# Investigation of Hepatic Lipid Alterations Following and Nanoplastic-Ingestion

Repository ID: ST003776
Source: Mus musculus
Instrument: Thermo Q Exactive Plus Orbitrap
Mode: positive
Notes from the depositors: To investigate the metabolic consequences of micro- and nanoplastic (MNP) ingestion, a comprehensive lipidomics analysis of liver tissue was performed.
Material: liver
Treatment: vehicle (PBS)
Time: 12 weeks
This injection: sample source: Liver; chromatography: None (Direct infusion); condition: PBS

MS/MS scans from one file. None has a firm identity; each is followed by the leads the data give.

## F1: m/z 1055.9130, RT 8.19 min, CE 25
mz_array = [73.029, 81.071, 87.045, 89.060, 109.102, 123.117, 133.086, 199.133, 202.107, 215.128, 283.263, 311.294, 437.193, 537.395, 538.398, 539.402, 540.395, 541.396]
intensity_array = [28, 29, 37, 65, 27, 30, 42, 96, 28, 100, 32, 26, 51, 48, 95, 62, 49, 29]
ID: Low-mass fragments fit 109.102 C8H13+, 89.060 C4H9O2+, 87.045 C4H7O2+, 81.071 C6H9+, 73.029 C3H5O2+. Often a marker: 89.060 (polyethylene glycol unit); isomers are possible.

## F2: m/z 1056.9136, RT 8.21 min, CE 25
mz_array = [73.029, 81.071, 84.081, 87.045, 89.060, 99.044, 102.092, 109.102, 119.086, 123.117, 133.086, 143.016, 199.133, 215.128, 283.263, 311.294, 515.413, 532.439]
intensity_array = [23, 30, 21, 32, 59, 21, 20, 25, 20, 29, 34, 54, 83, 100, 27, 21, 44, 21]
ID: Low-mass fragments fit 109.102 C8H13+, 102.092 C5H12NO+, 99.044 C5H7O2+, 89.060 C4H9O2+, 87.045 C4H7O2+, 84.081 C5H10N+, 81.071 C6H9+, 73.029 C3H5O2+. Often a marker: 89.060 (polyethylene glycol unit), 84.081 (lysine or pipecolate immonium); isomers are possible.

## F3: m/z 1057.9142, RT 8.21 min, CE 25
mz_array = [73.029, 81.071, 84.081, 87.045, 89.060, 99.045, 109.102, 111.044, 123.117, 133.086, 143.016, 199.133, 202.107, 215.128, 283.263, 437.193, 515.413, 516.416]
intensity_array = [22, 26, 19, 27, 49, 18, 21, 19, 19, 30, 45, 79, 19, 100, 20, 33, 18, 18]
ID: Low-mass fragments fit 111.044 C6H7O2+, 109.102 C8H13+, 99.045 C5H7O2+, 89.060 C4H9O2+, 87.045 C4H7O2+, 84.081 C5H10N+, 81.071 C6H9+, 73.029 C3H5O2+. Often a marker: 89.060 (polyethylene glycol unit), 84.081 (lysine or pipecolate immonium); isomers are possible.

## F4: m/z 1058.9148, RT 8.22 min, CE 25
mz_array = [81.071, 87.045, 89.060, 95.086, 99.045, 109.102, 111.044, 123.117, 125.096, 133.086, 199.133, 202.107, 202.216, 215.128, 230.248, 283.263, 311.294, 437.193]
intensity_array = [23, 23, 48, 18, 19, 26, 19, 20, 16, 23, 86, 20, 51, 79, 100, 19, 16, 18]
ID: Low-mass fragments fit 111.044 C6H7O2+, 109.102 C8H13+, 99.045 C5H7O2+, 95.086 C7H11+, 89.060 C4H9O2+, 87.045 C4H7O2+, 81.071 C6H9+. Often a marker: 89.060 (polyethylene glycol unit); isomers are possible.

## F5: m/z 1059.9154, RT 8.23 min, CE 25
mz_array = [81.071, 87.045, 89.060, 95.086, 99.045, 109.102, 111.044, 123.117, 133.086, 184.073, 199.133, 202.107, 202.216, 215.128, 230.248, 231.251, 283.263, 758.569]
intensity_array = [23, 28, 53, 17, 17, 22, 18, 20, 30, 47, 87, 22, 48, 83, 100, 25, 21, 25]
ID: Low-mass fragments fit 111.044 C6H7O2+, 109.102 C8H13+, 99.045 C5H7O2+, 95.086 C7H11+, 89.060 C4H9O2+, 87.045 C4H7O2+, 81.071 C6H9+. Often a marker: 89.060 (polyethylene glycol unit); isomers are possible.

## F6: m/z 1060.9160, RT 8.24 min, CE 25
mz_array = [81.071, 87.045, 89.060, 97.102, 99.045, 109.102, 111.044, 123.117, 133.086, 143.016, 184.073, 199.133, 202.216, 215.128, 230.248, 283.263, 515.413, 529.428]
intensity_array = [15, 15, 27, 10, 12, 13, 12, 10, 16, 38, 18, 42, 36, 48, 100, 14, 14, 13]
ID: Low-mass fragments fit 111.044 C6H7O2+, 109.102 C8H13+, 99.045 C5H7O2+, 97.102 C7H13+, 89.060 C4H9O2+, 87.045 C4H7O2+, 81.071 C6H9+. Often a marker: 89.060 (polyethylene glycol unit); isomers are possible.

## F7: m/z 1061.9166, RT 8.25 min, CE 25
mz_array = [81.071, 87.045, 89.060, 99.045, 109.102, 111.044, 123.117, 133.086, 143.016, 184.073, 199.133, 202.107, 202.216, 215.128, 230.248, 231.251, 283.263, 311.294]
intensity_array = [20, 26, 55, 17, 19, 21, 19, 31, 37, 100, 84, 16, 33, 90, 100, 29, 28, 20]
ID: Low-mass fragments fit 111.044 C6H7O2+, 109.102 C8H13+, 99.045 C5H7O2+, 89.060 C4H9O2+, 87.045 C4H7O2+, 81.071 C6H9+. Often a marker: 89.060 (polyethylene glycol unit); isomers are possible.

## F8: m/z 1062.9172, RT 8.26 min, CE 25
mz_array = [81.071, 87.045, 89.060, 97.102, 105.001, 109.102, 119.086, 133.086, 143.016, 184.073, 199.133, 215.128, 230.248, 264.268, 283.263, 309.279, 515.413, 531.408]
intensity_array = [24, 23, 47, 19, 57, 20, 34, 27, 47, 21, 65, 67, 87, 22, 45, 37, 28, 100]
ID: Low-mass fragments fit 109.102 C8H13+, 97.102 C7H13+, 89.060 C4H9O2+, 87.045 C4H7O2+, 81.071 C6H9+. Often a marker: 89.060 (polyethylene glycol unit); isomers are possible.

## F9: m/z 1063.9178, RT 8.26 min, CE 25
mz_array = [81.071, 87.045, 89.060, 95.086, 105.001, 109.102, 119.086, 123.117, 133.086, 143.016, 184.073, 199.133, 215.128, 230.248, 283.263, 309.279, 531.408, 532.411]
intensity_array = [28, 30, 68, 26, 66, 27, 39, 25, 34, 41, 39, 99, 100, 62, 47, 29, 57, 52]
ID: Low-mass fragments fit 109.102 C8H13+, 95.086 C7H11+, 89.060 C4H9O2+, 87.045 C4H7O2+, 81.071 C6H9+. Often a marker: 89.060 (polyethylene glycol unit); isomers are possible.

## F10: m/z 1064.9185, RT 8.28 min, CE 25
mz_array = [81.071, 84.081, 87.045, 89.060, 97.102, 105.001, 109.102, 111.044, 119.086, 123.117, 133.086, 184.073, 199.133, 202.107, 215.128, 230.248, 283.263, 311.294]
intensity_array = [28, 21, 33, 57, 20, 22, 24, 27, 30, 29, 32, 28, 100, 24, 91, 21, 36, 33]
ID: Low-mass fragments fit 111.044 C6H7O2+, 109.102 C8H13+, 97.102 C7H13+, 89.060 C4H9O2+, 87.045 C4H7O2+, 84.081 C5H10N+, 81.071 C6H9+. Often a marker: 89.060 (polyethylene glycol unit), 84.081 (lysine or pipecolate immonium); isomers are possible.

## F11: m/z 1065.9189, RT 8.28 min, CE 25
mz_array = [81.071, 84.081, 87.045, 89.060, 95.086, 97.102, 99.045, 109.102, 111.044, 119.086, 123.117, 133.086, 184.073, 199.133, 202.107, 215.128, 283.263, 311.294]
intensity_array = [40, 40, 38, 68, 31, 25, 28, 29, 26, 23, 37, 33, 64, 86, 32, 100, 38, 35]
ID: Low-mass fragments fit 111.044 C6H7O2+, 109.102 C8H13+, 99.045 C5H7O2+, 97.102 C7H13+, 95.086 C7H11+, 89.060 C4H9O2+, 87.045 C4H7O2+, 84.081 C5H10N+, 81.071 C6H9+. Often a marker: 89.060 (polyethylene glycol unit), 84.081 (lysine or pipecolate immonium); isomers are possible.

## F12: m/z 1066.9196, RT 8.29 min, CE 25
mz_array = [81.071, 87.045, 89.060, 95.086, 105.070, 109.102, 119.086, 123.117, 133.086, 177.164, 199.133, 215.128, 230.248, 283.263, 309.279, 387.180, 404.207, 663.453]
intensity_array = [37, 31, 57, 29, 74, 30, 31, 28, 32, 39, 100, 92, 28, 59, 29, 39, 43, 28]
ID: Low-mass fragments fit 109.102 C8H13+, 105.070 C8H9+, 95.086 C7H11+, 89.060 C4H9O2+, 87.045 C4H7O2+, 81.071 C6H9+. Often a marker: 89.060 (polyethylene glycol unit); isomers are possible.

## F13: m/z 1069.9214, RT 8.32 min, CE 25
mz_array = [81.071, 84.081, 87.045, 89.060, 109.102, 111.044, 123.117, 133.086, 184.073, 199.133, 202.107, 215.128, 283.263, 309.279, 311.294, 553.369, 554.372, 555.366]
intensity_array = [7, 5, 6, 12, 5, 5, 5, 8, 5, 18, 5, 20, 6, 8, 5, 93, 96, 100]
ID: Low-mass fragments fit 111.044 C6H7O2+, 109.102 C8H13+, 89.060 C4H9O2+, 87.045 C4H7O2+, 81.071 C6H9+.

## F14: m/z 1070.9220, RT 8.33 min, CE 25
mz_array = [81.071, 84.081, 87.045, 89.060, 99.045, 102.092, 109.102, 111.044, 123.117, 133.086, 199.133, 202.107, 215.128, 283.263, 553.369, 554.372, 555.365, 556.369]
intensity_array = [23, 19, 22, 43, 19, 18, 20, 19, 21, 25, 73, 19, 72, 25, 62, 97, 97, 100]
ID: Low-mass fragments fit 111.044 C6H7O2+, 109.102 C8H13+, 102.092 C5H12NO+, 99.045 C5H7O2+, 89.060 C4H9O2+, 87.045 C4H7O2+, 84.081 C5H10N+, 81.071 C6H9+. Often a marker: 89.060 (polyethylene glycol unit), 84.081 (lysine or pipecolate immonium); isomers are possible.

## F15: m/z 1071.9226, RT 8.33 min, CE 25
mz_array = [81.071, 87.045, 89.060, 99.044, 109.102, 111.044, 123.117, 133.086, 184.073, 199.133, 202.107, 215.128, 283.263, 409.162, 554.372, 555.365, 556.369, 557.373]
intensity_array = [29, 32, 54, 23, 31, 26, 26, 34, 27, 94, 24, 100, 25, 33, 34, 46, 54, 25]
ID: Low-mass fragments fit 111.044 C6H7O2+, 109.102 C8H13+, 99.044 C5H7O2+, 89.060 C4H9O2+, 87.045 C4H7O2+, 81.071 C6H9+. Often a marker: 89.060 (polyethylene glycol unit); isomers are possible.

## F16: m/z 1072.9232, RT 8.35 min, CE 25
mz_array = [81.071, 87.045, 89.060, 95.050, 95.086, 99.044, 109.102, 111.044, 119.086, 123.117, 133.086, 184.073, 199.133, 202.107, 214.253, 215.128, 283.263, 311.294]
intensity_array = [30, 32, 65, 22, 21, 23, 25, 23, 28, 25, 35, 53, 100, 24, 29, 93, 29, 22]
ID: Low-mass fragments fit 111.044 C6H7O2+, 109.102 C8H13+, 99.044 C5H7O2+, 95.086 C7H11+, 95.050 C6H7O+, 89.060 C4H9O2+, 87.045 C4H7O2+, 81.071 C6H9+. Often a marker: 89.060 (polyethylene glycol unit); isomers are possible.

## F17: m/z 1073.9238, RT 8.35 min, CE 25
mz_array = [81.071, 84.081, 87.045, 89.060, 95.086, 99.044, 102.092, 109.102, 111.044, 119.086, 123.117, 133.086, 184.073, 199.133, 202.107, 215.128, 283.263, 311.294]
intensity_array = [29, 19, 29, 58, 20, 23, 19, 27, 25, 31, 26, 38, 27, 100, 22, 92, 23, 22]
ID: Low-mass fragments fit 111.044 C6H7O2+, 109.102 C8H13+, 102.092 C5H12NO+, 99.044 C5H7O2+, 95.086 C7H11+, 89.060 C4H9O2+, 87.045 C4H7O2+, 84.081 C5H10N+, 81.071 C6H9+. Often a marker: 89.060 (polyethylene glycol unit), 84.081 (lysine or pipecolate immonium); isomers are possible.

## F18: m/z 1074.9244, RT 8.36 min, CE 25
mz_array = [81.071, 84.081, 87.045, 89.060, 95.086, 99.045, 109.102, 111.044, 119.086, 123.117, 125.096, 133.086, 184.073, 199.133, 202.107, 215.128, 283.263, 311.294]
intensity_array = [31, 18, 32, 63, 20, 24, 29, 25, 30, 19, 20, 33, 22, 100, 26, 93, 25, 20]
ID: Low-mass fragments fit 111.044 C6H7O2+, 109.102 C8H13+, 99.045 C5H7O2+, 95.086 C7H11+, 89.060 C4H9O2+, 87.045 C4H7O2+, 84.081 C5H10N+, 81.071 C6H9+. Often a marker: 89.060 (polyethylene glycol unit), 84.081 (lysine or pipecolate immonium); isomers are possible.

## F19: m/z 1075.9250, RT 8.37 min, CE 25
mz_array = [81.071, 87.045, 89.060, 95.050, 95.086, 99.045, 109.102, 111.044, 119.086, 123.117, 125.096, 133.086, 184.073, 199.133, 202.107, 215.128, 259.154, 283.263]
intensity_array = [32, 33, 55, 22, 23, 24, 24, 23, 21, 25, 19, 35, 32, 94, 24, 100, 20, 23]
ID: Low-mass fragments fit 111.044 C6H7O2+, 109.102 C8H13+, 99.045 C5H7O2+, 95.086 C7H11+, 95.050 C6H7O+, 89.060 C4H9O2+, 87.045 C4H7O2+, 81.071 C6H9+. Often a marker: 89.060 (polyethylene glycol unit); isomers are possible.

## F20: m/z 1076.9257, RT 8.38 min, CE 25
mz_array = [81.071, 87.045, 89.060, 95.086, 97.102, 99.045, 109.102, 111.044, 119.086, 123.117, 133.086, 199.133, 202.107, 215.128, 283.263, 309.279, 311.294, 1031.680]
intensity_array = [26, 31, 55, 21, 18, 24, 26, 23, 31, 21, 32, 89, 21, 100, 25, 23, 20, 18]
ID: Low-mass fragments fit 111.044 C6H7O2+, 109.102 C8H13+, 99.045 C5H7O2+, 97.102 C7H13+, 95.086 C7H11+, 89.060 C4H9O2+, 87.045 C4H7O2+, 81.071 C6H9+. Often a marker: 89.060 (polyethylene glycol unit); isomers are possible.

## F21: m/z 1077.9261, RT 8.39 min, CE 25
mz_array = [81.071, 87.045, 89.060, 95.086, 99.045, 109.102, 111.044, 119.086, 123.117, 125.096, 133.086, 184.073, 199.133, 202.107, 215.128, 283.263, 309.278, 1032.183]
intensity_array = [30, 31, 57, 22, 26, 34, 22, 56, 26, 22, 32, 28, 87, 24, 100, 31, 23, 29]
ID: Low-mass fragments fit 111.044 C6H7O2+, 109.102 C8H13+, 99.045 C5H7O2+, 95.086 C7H11+, 89.060 C4H9O2+, 87.045 C4H7O2+, 81.071 C6H9+. Often a marker: 89.060 (polyethylene glycol unit); isomers are possible.

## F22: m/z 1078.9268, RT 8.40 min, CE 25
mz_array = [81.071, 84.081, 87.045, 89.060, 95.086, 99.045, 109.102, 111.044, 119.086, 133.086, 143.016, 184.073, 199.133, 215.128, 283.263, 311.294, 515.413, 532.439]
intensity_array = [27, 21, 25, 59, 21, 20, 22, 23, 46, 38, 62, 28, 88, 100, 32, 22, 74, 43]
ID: Low-mass fragments fit 111.044 C6H7O2+, 109.102 C8H13+, 99.045 C5H7O2+, 95.086 C7H11+, 89.060 C4H9O2+, 87.045 C4H7O2+, 84.081 C5H10N+, 81.071 C6H9+. Often a marker: 89.060 (polyethylene glycol unit), 84.081 (lysine or pipecolate immonium); isomers are possible.

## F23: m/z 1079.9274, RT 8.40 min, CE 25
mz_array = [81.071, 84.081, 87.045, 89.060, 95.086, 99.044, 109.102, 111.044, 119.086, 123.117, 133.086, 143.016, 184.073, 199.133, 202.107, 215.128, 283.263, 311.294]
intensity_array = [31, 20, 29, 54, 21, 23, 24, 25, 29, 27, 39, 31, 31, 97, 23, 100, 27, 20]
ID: Low-mass fragments fit 111.044 C6H7O2+, 109.102 C8H13+, 99.044 C5H7O2+, 95.086 C7H11+, 89.060 C4H9O2+, 87.045 C4H7O2+, 84.081 C5H10N+, 81.071 C6H9+. Often a marker: 89.060 (polyethylene glycol unit), 84.081 (lysine or pipecolate immonium); isomers are possible.

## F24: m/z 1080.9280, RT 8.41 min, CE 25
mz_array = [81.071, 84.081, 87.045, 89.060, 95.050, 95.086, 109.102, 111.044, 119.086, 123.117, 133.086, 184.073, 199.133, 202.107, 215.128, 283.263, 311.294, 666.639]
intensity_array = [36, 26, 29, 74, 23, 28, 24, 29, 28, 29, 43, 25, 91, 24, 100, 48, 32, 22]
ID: Low-mass fragments fit 111.044 C6H7O2+, 109.102 C8H13+, 95.086 C7H11+, 95.050 C6H7O+, 89.060 C4H9O2+, 87.045 C4H7O2+, 84.081 C5H10N+, 81.071 C6H9+. Often a marker: 89.060 (polyethylene glycol unit), 84.081 (lysine or pipecolate immonium); isomers are possible.

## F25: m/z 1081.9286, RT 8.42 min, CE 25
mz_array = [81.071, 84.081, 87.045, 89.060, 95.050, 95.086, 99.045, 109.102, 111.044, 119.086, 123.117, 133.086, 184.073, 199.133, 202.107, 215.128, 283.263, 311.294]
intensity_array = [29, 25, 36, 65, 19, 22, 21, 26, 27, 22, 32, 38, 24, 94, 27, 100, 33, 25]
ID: Low-mass fragments fit 111.044 C6H7O2+, 109.102 C8H13+, 99.045 C5H7O2+, 95.086 C7H11+, 95.050 C6H7O+, 89.060 C4H9O2+, 87.045 C4H7O2+, 84.081 C5H10N+, 81.071 C6H9+. Often a marker: 89.060 (polyethylene glycol unit), 84.081 (lysine or pipecolate immonium); isomers are possible.
